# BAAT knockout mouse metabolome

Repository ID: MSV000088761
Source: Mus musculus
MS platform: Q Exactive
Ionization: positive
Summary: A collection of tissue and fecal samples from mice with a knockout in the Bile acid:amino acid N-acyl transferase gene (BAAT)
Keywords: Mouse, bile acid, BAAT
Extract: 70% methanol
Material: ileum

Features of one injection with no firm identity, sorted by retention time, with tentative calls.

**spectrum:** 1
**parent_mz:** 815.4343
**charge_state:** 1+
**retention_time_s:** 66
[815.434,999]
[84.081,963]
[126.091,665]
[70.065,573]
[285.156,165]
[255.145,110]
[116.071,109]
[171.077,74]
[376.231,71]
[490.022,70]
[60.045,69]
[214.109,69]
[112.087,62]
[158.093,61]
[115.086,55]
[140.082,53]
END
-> Fragments with one fitting formula: 158.093 C6H12N3O2+, 140.082 C6H10N3O+, 126.091 C7H12NO+, 116.071 C5H10NO2+, 115.086 C5H11N2O+, 112.087 C5H10N3+, 84.081 C5H10N+, 70.065 C4H8N+, 60.045 C2H6NO+. Commonly read as 84.081 (lysine or pipecolate immonium), 70.065 (proline immonium), though other structures fit.

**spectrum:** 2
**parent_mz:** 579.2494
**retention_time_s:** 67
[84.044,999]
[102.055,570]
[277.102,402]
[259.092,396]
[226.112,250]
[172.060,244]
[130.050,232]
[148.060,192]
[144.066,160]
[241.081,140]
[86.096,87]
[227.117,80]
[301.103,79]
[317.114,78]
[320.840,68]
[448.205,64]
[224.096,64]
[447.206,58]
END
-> Fragments with one fitting formula: 148.060 C5H10NO4+, 144.066 C6H10NO3+, 130.050 C5H8NO3+, 102.055 C4H8NO2+, 86.096 C5H12N+, 84.044 C4H6NO+. Commonly read as 84.044 (glutamate or glutamine fragment), though other structures fit.

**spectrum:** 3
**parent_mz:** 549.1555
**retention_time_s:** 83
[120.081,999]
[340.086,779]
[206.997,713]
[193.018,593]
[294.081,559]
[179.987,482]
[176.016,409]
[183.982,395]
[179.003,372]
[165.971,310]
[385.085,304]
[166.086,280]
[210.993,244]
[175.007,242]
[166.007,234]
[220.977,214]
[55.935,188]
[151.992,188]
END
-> Fragments with one fitting formula: 120.081 C8H10N+. Commonly read as 120.081 (phenylalanine immonium), though other structures fit.

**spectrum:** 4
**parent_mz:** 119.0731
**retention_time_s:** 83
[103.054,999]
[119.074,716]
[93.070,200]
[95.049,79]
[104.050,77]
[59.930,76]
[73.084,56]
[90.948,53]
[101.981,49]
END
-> Fragments with one fitting formula: 104.050 C7H6N+, 103.054 C8H7+.

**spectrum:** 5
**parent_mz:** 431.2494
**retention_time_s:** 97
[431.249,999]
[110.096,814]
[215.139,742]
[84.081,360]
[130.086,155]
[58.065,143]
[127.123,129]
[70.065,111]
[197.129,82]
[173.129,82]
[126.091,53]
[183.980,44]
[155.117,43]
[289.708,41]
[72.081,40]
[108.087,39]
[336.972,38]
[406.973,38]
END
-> Fragments with one fitting formula: 173.129 C8H17N2O2+, 155.117 C8H15N2O+, 130.086 C6H12NO2+, 127.123 C7H15N2+, 126.091 C7H12NO+, 110.096 C7H12N+, 84.081 C5H10N+, 70.065 C4H8N+, 58.065 C3H8N+. Commonly read as 84.081 (lysine or pipecolate immonium), though other structures fit. Tentative formulas, best first: C19H35N4O7+ (score 0.25, explains 79%).

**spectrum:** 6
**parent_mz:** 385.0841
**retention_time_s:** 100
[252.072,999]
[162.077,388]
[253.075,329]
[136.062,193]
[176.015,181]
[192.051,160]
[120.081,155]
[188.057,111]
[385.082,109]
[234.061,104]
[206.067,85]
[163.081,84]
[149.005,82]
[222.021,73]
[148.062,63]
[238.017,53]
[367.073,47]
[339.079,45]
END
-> Fragments with one fitting formula: 162.077 C7H8N5+, 148.062 C6H6N5+, 136.062 C5H6N5+, 120.081 C8H10N+. Commonly read as 136.062 (protonated adenine), 120.081 (phenylalanine immonium), though other structures fit.

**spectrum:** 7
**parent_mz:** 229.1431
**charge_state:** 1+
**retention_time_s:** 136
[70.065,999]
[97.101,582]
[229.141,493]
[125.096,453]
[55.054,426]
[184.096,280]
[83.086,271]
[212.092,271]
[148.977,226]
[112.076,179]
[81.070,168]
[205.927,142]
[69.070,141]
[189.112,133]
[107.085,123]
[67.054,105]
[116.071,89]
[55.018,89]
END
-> Losses from the precursor: C5H8O4 to 97.101, C6H10O4 to 83.086. Fragments with one fitting formula: 125.096 C8H13O+, 107.085 C8H11+, 97.101 C7H13+, 83.086 C6H11+, 81.070 C6H9+, 70.065 C4H8N+, 69.070 C5H9+, 67.054 C5H7+, 55.054 C4H7+, 55.018 C3H3O+. Commonly read as 70.065 (proline immonium), though other structures fit.

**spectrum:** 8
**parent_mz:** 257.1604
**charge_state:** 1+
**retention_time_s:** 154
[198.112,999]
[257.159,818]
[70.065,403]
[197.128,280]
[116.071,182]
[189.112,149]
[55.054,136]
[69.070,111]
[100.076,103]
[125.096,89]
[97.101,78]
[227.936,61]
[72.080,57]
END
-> Tentative formulas, best first: C11H21N4O3+ (score 0.81, explains 88%). The first would be C11H20N4O3 as [M+H]+. Assuming C11H21N4O3+: peaks explained: 198.112 C10H16NO3+, 197.128 C10H17N2O2+, 125.096 C8H13O+, 116.071 C5H10NO2+, 100.076 C5H10NO+, 97.101 C7H13+, 72.080 C4H10N+, 70.065 C4H8N+, 69.070 C5H9+, 55.054 C4H7+.

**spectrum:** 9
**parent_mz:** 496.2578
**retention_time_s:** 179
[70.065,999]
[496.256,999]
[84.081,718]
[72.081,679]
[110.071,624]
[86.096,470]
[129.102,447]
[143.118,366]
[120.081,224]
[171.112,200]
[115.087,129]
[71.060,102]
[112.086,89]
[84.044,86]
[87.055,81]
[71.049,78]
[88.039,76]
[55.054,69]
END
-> Fragments with one fitting formula: 171.112 C8H15N2O2+, 143.118 C7H15N2O+, 129.102 C6H13N2O+, 120.081 C8H10N+, 115.087 C5H11N2O+, 112.086 C5H10N3+, 110.071 C5H8N3+, 88.039 C3H6NO2+, 87.055 C3H7N2O+, 86.096 C5H12N+, 84.081 C5H10N+, 84.044 C4H6NO+, 72.081 C4H10N+, 71.060 C3H7N2+, 71.049 C4H7O+, 70.065 C4H8N+, 55.054 C4H7+. Commonly read as 120.081 (phenylalanine immonium), 110.071 (histidine immonium), 86.096 (leucine or isoleucine immonium), though other structures fit.

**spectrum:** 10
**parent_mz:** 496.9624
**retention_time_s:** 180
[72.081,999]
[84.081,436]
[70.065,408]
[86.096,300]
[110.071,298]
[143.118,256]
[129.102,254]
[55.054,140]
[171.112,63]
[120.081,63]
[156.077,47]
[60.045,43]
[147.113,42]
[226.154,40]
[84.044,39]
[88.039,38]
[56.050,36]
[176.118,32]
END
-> Fragments with one fitting formula: 171.112 C8H15N2O2+, 143.118 C7H15N2O+, 129.102 C6H13N2O+, 120.081 C8H10N+, 110.071 C5H8N3+, 86.096 C5H12N+, 84.081 C5H10N+, 72.081 C4H10N+, 70.065 C4H8N+, 55.054 C4H7+. Commonly read as 110.071 (histidine immonium), 86.096 (leucine or isoleucine immonium), 84.081 (lysine or pipecolate immonium), though other structures fit.

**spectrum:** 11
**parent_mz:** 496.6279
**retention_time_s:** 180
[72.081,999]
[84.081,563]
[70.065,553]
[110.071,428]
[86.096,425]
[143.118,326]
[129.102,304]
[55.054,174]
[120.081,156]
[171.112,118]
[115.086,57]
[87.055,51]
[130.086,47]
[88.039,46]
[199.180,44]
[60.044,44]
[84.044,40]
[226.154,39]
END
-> Fragments with one fitting formula: 171.112 C8H15N2O2+, 143.118 C7H15N2O+, 129.102 C6H13N2O+, 120.081 C8H10N+, 115.086 C5H11N2O+, 110.071 C5H8N3+, 87.055 C3H7N2O+, 86.096 C5H12N+, 84.081 C5H10N+, 72.081 C4H10N+, 70.065 C4H8N+, 55.054 C4H7+. Commonly read as 120.081 (phenylalanine immonium), 110.071 (histidine immonium), 86.096 (leucine or isoleucine immonium), though other structures fit.

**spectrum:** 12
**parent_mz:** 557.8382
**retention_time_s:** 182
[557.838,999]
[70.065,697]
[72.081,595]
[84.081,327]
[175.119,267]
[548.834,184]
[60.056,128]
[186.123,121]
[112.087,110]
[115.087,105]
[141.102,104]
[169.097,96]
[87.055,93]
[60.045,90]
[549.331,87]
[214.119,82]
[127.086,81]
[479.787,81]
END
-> Fragments with one fitting formula: 169.097 C8H13N2O2+, 141.102 C7H13N2O+, 127.086 C6H11N2O+, 115.087 C5H11N2O+, 112.087 C5H10N3+, 87.055 C3H7N2O+, 84.081 C5H10N+, 72.081 C4H10N+, 70.065 C4H8N+, 60.045 C2H6NO+. Commonly read as 84.081 (lysine or pipecolate immonium), 70.065 (proline immonium), though other structures fit.

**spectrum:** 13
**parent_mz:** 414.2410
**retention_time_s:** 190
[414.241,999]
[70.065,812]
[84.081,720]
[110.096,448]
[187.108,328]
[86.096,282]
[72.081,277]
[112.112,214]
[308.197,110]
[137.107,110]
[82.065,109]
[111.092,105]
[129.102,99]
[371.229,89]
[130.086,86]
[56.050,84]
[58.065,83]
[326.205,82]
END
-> Fragments with one fitting formula: 137.107 C8H13N2+, 130.086 C6H12NO2+, 129.102 C6H13N2O+, 112.112 C7H14N+, 111.092 C6H11N2+, 110.096 C7H12N+, 86.096 C5H12N+, 84.081 C5H10N+, 82.065 C5H8N+, 72.081 C4H10N+, 70.065 C4H8N+, 58.065 C3H8N+, 56.050 C3H6N+. Commonly read as 86.096 (leucine or isoleucine immonium), 84.081 (lysine or pipecolate immonium), 70.065 (proline immonium), though other structures fit. Tentative formulas, best first: C20H36N3O4S+ (score 0.48, explains 93%).

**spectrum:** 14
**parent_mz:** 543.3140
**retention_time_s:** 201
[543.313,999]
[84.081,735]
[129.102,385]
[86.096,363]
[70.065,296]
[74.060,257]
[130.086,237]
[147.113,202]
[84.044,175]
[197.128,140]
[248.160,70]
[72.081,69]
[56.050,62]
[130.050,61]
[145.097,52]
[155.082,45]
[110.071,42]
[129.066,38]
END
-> Ion C24H43N6O8+, likely [M+H]+ of C24H42N6O8; structure open.
Ranked candidates for C24H42N6O8 [M+H]+: 0.11 CC(C)CC(NC(=O)C1CCC(=O)N1)C(=O)NC(C)C(=O)NC(C(=O)NC(CCCCN)C(=O)O)C(C)O (in silico); 0.89 something else
Peak assignments: 543.313 C24H43N6O8+ precursor; 248.160 C10H22N3O4+; 197.128 C10H17N2O2+; 155.082 C7H11N2O2+; 147.113 C6H15N2O2+; 145.097 C6H13N2O2+; 130.086 C6H12NO2+; 130.050 C5H8NO3+; 129.102 C6H13N2O+; 129.066 C5H9N2O2+; 110.071 C5H8N3+; 86.096 C5H12N+; 84.081 C5H10N+; 84.044 C4H6NO+; 74.060 C3H8NO+; 72.081 C4H10N+; 70.065 C4H8N+; 56.050 C3H6N+

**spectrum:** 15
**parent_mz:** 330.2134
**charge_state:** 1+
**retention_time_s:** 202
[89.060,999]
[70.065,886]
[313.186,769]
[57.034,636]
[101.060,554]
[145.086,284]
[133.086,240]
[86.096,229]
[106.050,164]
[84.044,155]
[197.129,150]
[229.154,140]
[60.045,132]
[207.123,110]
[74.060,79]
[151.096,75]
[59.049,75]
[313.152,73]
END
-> Best ion formula, uncertain: C13H32NO8+.
Peak assignments: 313.186 C13H29O8+; 151.096 C6H15O4+; 145.086 C7H13O3+; 133.086 C6H13O3+; 101.060 C5H9O2+; 89.060 C4H9O2+; 59.049 C3H7O+; 57.034 C3H5O+

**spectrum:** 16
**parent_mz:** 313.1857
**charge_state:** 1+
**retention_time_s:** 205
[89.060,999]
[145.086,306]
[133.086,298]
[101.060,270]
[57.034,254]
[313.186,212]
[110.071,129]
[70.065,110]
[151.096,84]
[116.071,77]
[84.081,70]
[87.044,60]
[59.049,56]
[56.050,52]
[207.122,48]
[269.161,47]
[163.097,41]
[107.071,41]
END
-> Fragments with one fitting formula: 151.096 C6H15O4+, 133.086 C6H13O3+, 116.071 C5H10NO2+, 110.071 C5H8N3+, 101.060 C5H9O2+, 89.060 C4H9O2+, 87.044 C4H7O2+, 84.081 C5H10N+, 70.065 C4H8N+, 59.049 C3H7O+, 57.034 C3H5O+, 56.050 C3H6N+. Commonly read as 133.086 (polyethylene glycol unit), 89.060 (polyethylene glycol unit), though other structures fit.

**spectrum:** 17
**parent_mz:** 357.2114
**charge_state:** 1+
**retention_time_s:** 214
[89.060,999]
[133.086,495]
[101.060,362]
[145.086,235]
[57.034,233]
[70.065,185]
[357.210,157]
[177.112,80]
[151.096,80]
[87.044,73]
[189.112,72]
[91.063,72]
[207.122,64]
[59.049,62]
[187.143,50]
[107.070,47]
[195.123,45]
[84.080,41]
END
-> Fragments with one fitting formula: 151.096 C6H15O4+, 145.086 C7H13O3+, 133.086 C6H13O3+, 101.060 C5H9O2+, 89.060 C4H9O2+, 87.044 C4H7O2+, 70.065 C4H8N+, 59.049 C3H7O+, 57.034 C3H5O+. Commonly read as 133.086 (polyethylene glycol unit), 89.060 (polyethylene glycol unit), 70.065 (proline immonium), though other structures fit.

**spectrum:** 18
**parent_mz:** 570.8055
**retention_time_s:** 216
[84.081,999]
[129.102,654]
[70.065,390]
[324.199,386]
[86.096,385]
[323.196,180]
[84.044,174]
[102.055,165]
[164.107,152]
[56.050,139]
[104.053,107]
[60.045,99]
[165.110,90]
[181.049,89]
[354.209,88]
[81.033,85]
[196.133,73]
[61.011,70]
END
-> Fragments with one fitting formula: 164.107 C10H14NO+, 129.102 C6H13N2O+, 102.055 C4H8NO2+, 86.096 C5H12N+, 84.081 C5H10N+, 84.044 C4H6NO+, 81.033 C5H5O+, 70.065 C4H8N+, 60.045 C2H6NO+, 56.050 C3H6N+. Commonly read as 86.096 (leucine or isoleucine immonium), 84.081 (lysine or pipecolate immonium), 84.044 (glutamate or glutamine fragment), though other structures fit.

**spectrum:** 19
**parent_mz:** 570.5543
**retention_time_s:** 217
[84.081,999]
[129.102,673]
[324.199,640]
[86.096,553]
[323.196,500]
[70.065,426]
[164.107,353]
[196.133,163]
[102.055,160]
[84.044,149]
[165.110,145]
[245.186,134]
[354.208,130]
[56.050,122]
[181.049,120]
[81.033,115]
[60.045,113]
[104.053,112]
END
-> Fragments with one fitting formula: 164.107 C10H14NO+, 129.102 C6H13N2O+, 102.055 C4H8NO2+, 86.096 C5H12N+, 84.081 C5H10N+, 84.044 C4H6NO+, 81.033 C5H5O+, 70.065 C4H8N+, 60.045 C2H6NO+, 56.050 C3H6N+. Commonly read as 86.096 (leucine or isoleucine immonium), 84.081 (lysine or pipecolate immonium), 70.065 (proline immonium), though other structures fit.

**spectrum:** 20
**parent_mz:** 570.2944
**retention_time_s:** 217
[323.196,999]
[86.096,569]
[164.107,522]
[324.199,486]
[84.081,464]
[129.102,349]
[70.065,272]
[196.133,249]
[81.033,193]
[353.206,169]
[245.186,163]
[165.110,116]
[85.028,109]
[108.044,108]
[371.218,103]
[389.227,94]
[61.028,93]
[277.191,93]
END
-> Fragments with one fitting formula: 164.107 C10H14NO+, 129.102 C6H13N2O+, 108.044 C6H6NO+, 86.096 C5H12N+, 85.028 C4H5O2+, 84.081 C5H10N+, 81.033 C5H5O+, 70.065 C4H8N+, 61.028 C2H5O2+. Commonly read as 86.096 (leucine or isoleucine immonium), 84.081 (lysine or pipecolate immonium), 70.065 (proline immonium), though other structures fit. Tentative formulas, best first: C26H44N5O7S+ (score 0.09, explains 100%).

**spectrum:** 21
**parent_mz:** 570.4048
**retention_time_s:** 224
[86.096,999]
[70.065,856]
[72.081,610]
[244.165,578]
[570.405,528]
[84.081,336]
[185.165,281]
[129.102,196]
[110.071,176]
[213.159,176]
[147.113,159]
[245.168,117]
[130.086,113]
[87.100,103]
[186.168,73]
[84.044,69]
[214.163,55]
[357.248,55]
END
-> Ion C28H53N6O6+, likely [M+H]+ of C28H52N6O6; structure open. Class: Polypeptides. The selected precursor is its M+1 isotope peak.

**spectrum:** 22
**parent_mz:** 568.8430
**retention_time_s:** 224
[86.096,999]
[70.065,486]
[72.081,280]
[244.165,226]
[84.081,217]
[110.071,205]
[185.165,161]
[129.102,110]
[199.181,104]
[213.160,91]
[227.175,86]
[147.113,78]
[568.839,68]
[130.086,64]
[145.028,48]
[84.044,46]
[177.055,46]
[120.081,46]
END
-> Fragments with one fitting formula: 147.113 C6H15N2O2+, 130.086 C6H12NO2+, 129.102 C6H13N2O+, 110.071 C5H8N3+, 86.096 C5H12N+, 84.081 C5H10N+, 72.081 C4H10N+, 70.065 C4H8N+. Commonly read as 110.071 (histidine immonium), 86.096 (leucine or isoleucine immonium), 84.081 (lysine or pipecolate immonium), though other structures fit.

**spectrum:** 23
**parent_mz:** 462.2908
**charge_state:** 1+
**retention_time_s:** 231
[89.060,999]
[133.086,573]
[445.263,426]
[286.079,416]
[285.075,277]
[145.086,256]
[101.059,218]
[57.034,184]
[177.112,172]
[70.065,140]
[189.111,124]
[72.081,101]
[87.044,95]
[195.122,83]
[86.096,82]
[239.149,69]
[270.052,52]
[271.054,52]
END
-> Ion C19H44NO11+, likely [M+NH4]+ of C19H40O11; structure open. Class: Glycerolipids. A better scan would help confirm this.
Ranked candidates for C19H40O11 [M+NH4]+: 0.05 OCCOCCOCCOCCOCC(O)COCCOCCOCCOCCO (in silico); 0.05 OCCOCCOCCOCCOCCOCC(O)COCCOCCOCCO (in silico); 0.90 something else
Peak assignments: 445.263 C19H41O11+; 239.149 C10H23O6+; 195.122 C8H19O5+; 189.111 C9H17O4+; 177.112 C8H17O4+; 145.086 C7H13O3+; 133.086 C6H13O3+; 101.059 C5H9O2+; 89.060 C4H9O2+; 87.044 C4H7O2+; 57.034 C3H5O+

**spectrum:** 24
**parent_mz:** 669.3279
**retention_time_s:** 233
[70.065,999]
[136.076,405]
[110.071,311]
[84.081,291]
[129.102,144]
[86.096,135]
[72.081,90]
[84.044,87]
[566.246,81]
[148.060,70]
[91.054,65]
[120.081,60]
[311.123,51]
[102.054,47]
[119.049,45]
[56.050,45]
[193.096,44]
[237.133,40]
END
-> Fragments with one fitting formula: 148.060 C5H10NO4+, 136.076 C8H10NO+, 129.102 C6H13N2O+, 120.081 C8H10N+, 110.071 C5H8N3+, 91.054 C7H7+, 86.096 C5H12N+, 84.081 C5H10N+, 84.044 C4H6NO+, 72.081 C4H10N+, 70.065 C4H8N+. Commonly read as 136.076 (tyrosine immonium), 110.071 (histidine immonium), 84.081 (lysine or pipecolate immonium), though other structures fit.

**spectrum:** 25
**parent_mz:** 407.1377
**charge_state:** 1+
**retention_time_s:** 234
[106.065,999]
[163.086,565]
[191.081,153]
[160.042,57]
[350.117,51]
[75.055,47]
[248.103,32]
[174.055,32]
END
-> Tentatively CNC(=O)NC(C(=O)NC1C(=O)N2C1SC(C)(C)C2C(=O)O)c1ccccc1 or a related isomer (C18H22N4O5S, [M+H]+). Class: Peptidomimetics.
Ranked candidates for C18H22N4O5S [M+H]+: 0.30 CC1(C)SC2C(NC(=O)C(NC(=O)CN)c3ccccc3)C(=O)N2C1C(=O)O; 0.11 CNC(=O)NC(C(=O)NC1C(=O)N2C1SC(C)(C)C2C(=O)O)c1ccccc1; 0.59 something else
Peak assignments: 350.117 C16H20N3O4S+; 191.081 C10H11N2O2+; 163.086 C9H11N2O+; 160.042 C6H10NO2S+; 106.065 C7H8N+; 75.055 C2H7N2O+
